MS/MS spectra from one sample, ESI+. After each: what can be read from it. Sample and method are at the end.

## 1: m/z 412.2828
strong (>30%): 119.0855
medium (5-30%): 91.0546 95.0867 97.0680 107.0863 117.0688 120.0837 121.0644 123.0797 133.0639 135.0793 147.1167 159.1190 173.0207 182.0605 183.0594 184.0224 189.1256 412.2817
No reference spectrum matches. Formula: undetermined. By mass alone: 119.0855 C9H11+, 107.0863 C8H11+, 91.0546 C7H7+. Observed at 5.9 min.

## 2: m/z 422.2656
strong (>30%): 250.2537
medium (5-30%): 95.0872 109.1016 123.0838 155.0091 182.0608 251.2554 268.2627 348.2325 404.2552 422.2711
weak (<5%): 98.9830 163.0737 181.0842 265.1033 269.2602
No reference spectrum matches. Formula candidates: C22H36N3O5+, score 0.31. By mass alone: 109.1016 C8H13+. Observed at 6.0 min.

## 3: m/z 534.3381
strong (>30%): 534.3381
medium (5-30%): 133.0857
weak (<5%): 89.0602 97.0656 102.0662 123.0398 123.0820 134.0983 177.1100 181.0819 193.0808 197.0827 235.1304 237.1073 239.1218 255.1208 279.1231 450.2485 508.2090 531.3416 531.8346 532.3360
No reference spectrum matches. Formula: undetermined. By mass alone: 102.0662 C3H8N3O+, 89.0602 C4H9O2+. Possible markers: 89.0602 (polyethylene glycol unit). Observed at 6.8 min.

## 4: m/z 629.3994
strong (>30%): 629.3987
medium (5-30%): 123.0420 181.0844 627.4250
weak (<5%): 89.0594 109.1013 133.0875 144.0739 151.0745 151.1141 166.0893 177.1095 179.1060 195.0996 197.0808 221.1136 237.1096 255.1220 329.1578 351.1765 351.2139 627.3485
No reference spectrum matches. Formula: undetermined. By mass alone: 109.1013 C8H13+. Observed at 7.2 min.

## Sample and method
Organism: Ceratotherium simum simum
Acquired on: maXis
Preparation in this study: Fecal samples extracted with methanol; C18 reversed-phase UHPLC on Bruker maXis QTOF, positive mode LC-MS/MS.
This injection: material: feces; method: C18 UHPLC, Bruker maXis QTOF, positive mode; extract: methanol
Project: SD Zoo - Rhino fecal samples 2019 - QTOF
Keywords: rhino, transition, fecal metabolome
